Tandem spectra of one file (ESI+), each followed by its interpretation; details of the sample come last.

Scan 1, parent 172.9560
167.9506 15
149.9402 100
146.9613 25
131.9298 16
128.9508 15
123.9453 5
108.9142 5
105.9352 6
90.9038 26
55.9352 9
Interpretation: Reads as inorganic or metal-containing ion. Eluted at 32.5 min.

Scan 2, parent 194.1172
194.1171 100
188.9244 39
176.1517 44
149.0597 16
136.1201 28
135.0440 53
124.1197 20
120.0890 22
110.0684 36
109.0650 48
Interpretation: Tentative composition C11H16NO2+. This scan alone may not settle the call. Eluted at 32.5 min.

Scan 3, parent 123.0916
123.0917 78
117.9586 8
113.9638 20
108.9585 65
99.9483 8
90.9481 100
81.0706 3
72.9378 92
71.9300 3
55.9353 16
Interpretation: Reads as inorganic or metal-containing ion. This scan alone may not settle the call. Eluted at 32.5 min.

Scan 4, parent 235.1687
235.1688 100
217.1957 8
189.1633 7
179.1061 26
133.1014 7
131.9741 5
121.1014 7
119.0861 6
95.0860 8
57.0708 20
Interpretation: Likely formula C15H22O2 ([M+H]+, ion C15H23O2+). Eluted at 32.6 min.
Annotated peaks: 57.0708 C4H9+; 95.0860 C7H11+; 119.0861 C9H11+; 121.1014 C9H13+; 133.1014 C10H13+; 189.1633 C14H21+ loss of CH2O2; 235.1688 C15H23O2+ precursor
Chance of each structure for C15H22O2 [M+H]+: 3,5-Ditert-butyl-4-hydroxybenzaldehyde, CC(C)(C)c1cc(C=O)cc(C(C)(C)C)c1O, p=21%; 3,5-Di-tert-butylsalicylaldehyde, CC(C)(C)c1cc(C=O)c(O)c(C(C)(C)C)c1, p=13%; 3,5-Di-tert-butylbenzoic acid, CC(C)(C)c1cc(C(=O)O)cc(C(C)(C)C)c1, p=4%; other, p=62%

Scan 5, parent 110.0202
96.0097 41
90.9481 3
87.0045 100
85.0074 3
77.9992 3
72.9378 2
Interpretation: Likely magnesium adduct ion: MgC2H4N3O+. Eluted at 32.7 min.

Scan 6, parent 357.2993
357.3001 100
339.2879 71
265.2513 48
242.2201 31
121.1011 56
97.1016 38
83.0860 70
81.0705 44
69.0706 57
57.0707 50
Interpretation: The ion is C21H41O4+. Eluted at 32.7 min.
Annotated peaks: 57.0707 C4H9+; 69.0706 C5H9+; 81.0705 C6H9+; 83.0860 C6H11+; 97.1016 C7H13+; 121.1011 C9H13+; 357.3001 C21H41O4+ precursor

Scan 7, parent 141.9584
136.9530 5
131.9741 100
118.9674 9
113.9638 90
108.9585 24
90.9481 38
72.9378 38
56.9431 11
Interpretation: Reads as inorganic or metal-containing ion. Eluted at 32.8 min.

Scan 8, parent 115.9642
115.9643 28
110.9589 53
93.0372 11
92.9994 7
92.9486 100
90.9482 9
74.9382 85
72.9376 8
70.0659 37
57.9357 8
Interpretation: Reads as inorganic or metal-containing ion. Eluted at 32.9 min.

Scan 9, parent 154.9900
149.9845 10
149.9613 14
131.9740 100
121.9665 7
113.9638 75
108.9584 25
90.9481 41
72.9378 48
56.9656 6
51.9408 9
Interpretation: Reads as inorganic or metal-containing ion. Eluted at 33.0 min.

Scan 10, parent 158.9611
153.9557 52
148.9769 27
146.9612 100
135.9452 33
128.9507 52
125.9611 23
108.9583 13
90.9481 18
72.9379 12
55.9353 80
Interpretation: Reads as inorganic or metal-containing ion. Eluted at 33.0 min.

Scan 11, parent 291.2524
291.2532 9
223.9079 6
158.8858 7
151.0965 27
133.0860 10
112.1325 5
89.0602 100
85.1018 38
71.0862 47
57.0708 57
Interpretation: [M+H]+ of C16H34O4; a weak lead is 2-[2-(2-decoxyethoxy)ethoxy]ethanol, CCCCCCCCCCOCCOCCOCCO or something close to it. Eluted at 33.0 min.
Annotated peaks: 57.0708 C4H9+; 71.0862 C5H11+; 85.1018 C6H13+; 151.0965 C6H15O4+; 291.2532 C16H35O4+ precursor
Chance of each structure for C16H34O4 [M+H]+: 2-[2-(2-decoxyethoxy)ethoxy]ethanol, CCCCCCCCCCOCCOCCOCCO, p=65%; other, p=35%

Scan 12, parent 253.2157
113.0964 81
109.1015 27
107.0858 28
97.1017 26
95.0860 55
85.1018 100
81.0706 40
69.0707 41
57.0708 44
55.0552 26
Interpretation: Tentatively 10-keto palmitic acid, CCCCCCC(=O)CCCCCCCCC(=O)O (C16H30O3, [M+H-H2O]+). Likely class: Fatty Acyls. Eluted at 33.0 min.
Annotated peaks: 55.0552 C4H7+; 57.0708 C4H9+; 69.0707 C5H9+; 81.0706 C6H9+; 85.1018 C6H13+; 95.0860 C7H11+; 97.1017 C7H13+; 107.0858 C8H11+; 109.1015 C8H13+; 113.0964 C7H13O+
Chance of each structure for C16H30O3 [M+H-H2O]+: 10-keto palmitic acid, CCCCCCC(=O)CCCCCCCCC(=O)O, p=58%; other, p=42%

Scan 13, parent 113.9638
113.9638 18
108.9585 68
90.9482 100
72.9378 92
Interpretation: Likely iron adduct ion: FeC2H4NO+. Eluted at 33.0 min.

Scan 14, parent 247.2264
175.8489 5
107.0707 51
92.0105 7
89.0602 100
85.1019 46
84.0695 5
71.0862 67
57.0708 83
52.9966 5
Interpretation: [M+H]+ of C14H30O3; a weak lead is 2-(2-decoxyethoxy)ethanol, CCCCCCCCCCOCCOCCO or something close to it. Likely class: Organooxygen compounds. Eluted at 33.0 min.
Annotated peaks: 57.0708 C4H9+; 71.0862 C5H11+; 85.1019 C6H13+; 107.0707 C4H11O3+
Chance of each structure for C14H30O3 [M+H]+: 2-(2-decoxyethoxy)ethanol, CCCCCCCCCCOCCOCCO, p=69%; other, p=31%

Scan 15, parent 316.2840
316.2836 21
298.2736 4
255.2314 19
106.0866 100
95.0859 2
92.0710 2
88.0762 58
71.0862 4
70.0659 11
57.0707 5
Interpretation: [M+H]+ of C18H37NO3; probably N,N-bis(2-hydroxyethyl)tetradecanamide, CCCCCCCCCCCCCC(=O)N(CCO)CCO or a near isomer. Likely class: Fatty Acyls. Eluted at 33.1 min.
Annotated peaks: 57.0707 C4H9+; 70.0659 C4H8N+; 71.0862 C5H11+; 88.0762 C4H10NO+; 106.0866 C4H12NO2+; 316.2836 C18H38NO3+ precursor
Chance of each structure for C18H37NO3 [M+H]+: N,N-bis(2-hydroxyethyl)tetradecanamide, CCCCCCCCCCCCCC(=O)N(CCO)CCO, p=73%; other, p=27%

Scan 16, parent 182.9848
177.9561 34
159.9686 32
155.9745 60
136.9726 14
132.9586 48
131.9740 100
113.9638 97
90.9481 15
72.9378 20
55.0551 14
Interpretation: Reads as inorganic or metal-containing ion. Eluted at 33.1 min.

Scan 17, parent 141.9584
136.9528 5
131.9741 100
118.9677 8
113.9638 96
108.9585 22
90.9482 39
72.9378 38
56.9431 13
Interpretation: Reads as inorganic or metal-containing ion. Eluted at 33.2 min.

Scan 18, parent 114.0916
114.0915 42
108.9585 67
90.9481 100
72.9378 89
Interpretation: Tentative composition C6H12NO+. Much of the strong signal is not assigned to this ion. Eluted at 33.2 min.

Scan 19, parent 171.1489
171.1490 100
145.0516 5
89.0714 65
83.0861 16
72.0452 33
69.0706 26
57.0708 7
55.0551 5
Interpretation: [M+H]+ of C9H18N2O, probably 3-Cyclohexyl-1,1-dimethylurea, CN(C)C(=O)NC1CCCCC1. Eluted at 33.2 min.
Annotated peaks: 55.0551 C4H7+; 57.0708 C4H9+; 69.0706 C5H9+; 72.0452 C3H6NO+ loss of C6H13N; 83.0861 C6H11+ from *C1CCCCC1; 89.0714 C3H9N2O+ loss of C6H10; 171.1490 C9H19N2O+ precursor
Chance of each structure for C9H18N2O [M+H]+: 3-Cyclohexyl-1,1-dimethylurea, CN(C)C(=O)NC1CCCCC1, p=71%; other, p=29%

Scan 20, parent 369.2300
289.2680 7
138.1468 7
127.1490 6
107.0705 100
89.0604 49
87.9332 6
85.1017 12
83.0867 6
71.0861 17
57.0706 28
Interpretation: [M+H]+ of C17H36O6S; a weak lead is 2-(2-tridecoxyethoxy)ethyl hydrogen sulfate, CCCCCCCCCCCCCOCCOCCOS(=O)(=O)O or something close to it. Likely class: Organic sulfuric acids and derivatives. Eluted at 33.3 min.
Annotated peaks: 57.0706 C4H9+; 71.0861 C5H11+; 83.0867 C6H11+; 85.1017 C6H13+; 89.0604 C4H9O2+; 107.0705 C4H11O3+; 127.1490 C9H19+
Chance of each structure for C17H36O6S [M+H]+: 2-(2-tridecoxyethoxy)ethyl hydrogen sulfate, CCCCCCCCCCCCCOCCOCCOS(=O)(=O)O, p=65%; other, p=35%

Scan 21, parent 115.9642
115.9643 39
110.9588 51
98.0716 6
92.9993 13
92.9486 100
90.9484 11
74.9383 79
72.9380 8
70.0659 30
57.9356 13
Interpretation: Reads as inorganic or metal-containing ion. Eluted at 33.3 min.

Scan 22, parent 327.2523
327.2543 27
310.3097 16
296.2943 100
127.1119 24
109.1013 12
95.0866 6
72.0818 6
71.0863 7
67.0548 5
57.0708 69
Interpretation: Tentative composition C19H35O4+. Eluted at 33.3 min.

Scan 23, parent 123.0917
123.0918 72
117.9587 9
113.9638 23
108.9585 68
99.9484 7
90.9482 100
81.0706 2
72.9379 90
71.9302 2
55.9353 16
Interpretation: Reads as inorganic or metal-containing ion. This scan alone may not settle the call. Eluted at 33.3 min.

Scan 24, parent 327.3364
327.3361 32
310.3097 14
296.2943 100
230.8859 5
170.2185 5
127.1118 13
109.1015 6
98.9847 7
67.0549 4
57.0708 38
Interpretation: Likely formula C20H42N2O ([M+H]+, ion C20H43N2O+). Eluted at 33.3 min.

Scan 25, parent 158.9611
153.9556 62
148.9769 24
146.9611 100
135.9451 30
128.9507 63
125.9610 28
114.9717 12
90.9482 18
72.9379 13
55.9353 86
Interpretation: Reads as inorganic or metal-containing ion. Eluted at 33.3 min.

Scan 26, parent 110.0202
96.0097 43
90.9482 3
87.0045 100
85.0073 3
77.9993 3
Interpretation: Likely magnesium adduct ion: MgC2H4N3O+. Eluted at 33.5 min.

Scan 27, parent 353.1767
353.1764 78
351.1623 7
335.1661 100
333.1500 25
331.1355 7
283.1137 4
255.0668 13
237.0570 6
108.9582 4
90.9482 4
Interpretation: Tentative composition C20H22FN4O+. This scan alone may not settle the call. Eluted at 33.5 min.

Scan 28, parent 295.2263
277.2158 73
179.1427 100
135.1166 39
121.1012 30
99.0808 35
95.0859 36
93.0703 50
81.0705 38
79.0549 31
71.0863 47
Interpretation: Tentatively the lipid FA 18:3;O (C18H30O3, [M+H]+). Eluted at 33.5 min.
Annotated peaks: 71.0863 C5H11+; 79.0549 C6H7+; 81.0705 C6H9+; 93.0703 C7H9+; 95.0859 C7H11+; 99.0808 C6H11O+; 121.1012 C9H13+; 135.1166 C10H15+; 179.1427 C12H19O+

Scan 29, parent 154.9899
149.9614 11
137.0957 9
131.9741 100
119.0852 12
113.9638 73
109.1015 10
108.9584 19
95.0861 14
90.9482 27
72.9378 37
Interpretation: Reads as inorganic or metal-containing ion. Eluted at 33.5 min.

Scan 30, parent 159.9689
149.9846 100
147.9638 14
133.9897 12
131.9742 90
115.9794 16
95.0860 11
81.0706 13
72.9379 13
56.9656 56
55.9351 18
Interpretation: Reads as inorganic or metal-containing ion. Eluted at 33.5 min.

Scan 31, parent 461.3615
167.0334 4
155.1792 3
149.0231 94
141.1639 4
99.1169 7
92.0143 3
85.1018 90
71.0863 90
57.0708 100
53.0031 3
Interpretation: [M+H]+ of C29H48O4; a weak lead is CC(C)CCCCCCCCOC(=O)c1ccccc1C(=O)OCCCCCCCC(C)C or something close to it. Likely class: Benzene and substituted derivatives. Eluted at 33.5 min.
Annotated peaks: 57.0708 C4H9+; 71.0863 C5H11+; 85.1018 C6H13+; 99.1169 C7H15+; 149.0231 C8H5O3+; 167.0334 C8H7O4+
Chance of each structure for C29H48O4 [M+H]+: CC(C)CCCCCCCCOC(=O)c1ccccc1C(=O)OCCCCCCCC(C)C, p=16%; 1-O-decyl 2-O-undecyl benzene-1,2-dicarboxylate, CCCCCCCCCCCOC(=O)c1ccccc1C(=O)OCCCCCCCCCC, p=8%; CC(C)CCCCCCCCCCOC(=O)c1ccccc1C(=O)OCCCCCC(C)C, p=5%; 1-O-decyl 2-O-(9-methyldecyl) benzene-1,2-dicarboxylate, CCCCCCCCCCOC(=O)c1ccccc1C(=O)OCCCCCCCCC(C)C, p=4%; 2-O-(8-methylnonyl) 1-O-undecyl benzene-1,2-dicarboxylate, CCCCCCCCCCCOC(=O)c1ccccc1C(=O)OCCCCCCCC(C)C, p=3%; other, p=64%

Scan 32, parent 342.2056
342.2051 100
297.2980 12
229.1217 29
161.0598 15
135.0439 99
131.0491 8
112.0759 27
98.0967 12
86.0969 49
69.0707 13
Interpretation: Low-mass fragments fit 131.0491 C9H7O+, 112.0759 C6H10NO+, 98.0967 C6H12N+, 86.0969 C5H12N+. Often a marker: 86.0969 (leucine or isoleucine immonium); isomers are possible. Eluted at 33.5 min.

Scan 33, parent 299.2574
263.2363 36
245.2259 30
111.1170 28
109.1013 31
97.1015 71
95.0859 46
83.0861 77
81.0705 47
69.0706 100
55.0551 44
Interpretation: Likely formula C18H34O3 ([M+H]+, ion C18H35O3+). Likely class: Fatty Acyls. Eluted at 33.6 min.
Annotated peaks: 55.0551 C4H7+; 69.0706 C5H9+; 81.0705 C6H9+; 83.0861 C6H11+; 95.0859 C7H11+; 97.1015 C7H13+; 109.1013 C8H13+; 111.1170 C8H15+
Chance of each structure for C18H34O3 [M+H]+: 9-Oxooctadecanoic acid, CCCCCCCCCC(=O)CCCCCCCC(=O)O, p=46%; 10-Oxooctadecanoic acid, CCCCCCCCC(=O)CCCCCCCCC(=O)O, p=5%; FA 18:1+1O, CCCCCCCCC1OC1CCCCCCCC(=O)O, p=4%; other, p=45%

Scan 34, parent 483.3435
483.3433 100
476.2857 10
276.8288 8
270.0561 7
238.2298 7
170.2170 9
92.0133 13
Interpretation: The ion is C29H48NaO4+. Another ion of the same compound would help confirm this. Eluted at 33.6 min.

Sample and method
Acquired on: Q Exactive
Study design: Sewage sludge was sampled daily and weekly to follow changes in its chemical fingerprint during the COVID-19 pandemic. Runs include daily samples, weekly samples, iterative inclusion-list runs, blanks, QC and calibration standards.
Method: iterative inclusion list acquisition
Material: sewage sludge
Dataset: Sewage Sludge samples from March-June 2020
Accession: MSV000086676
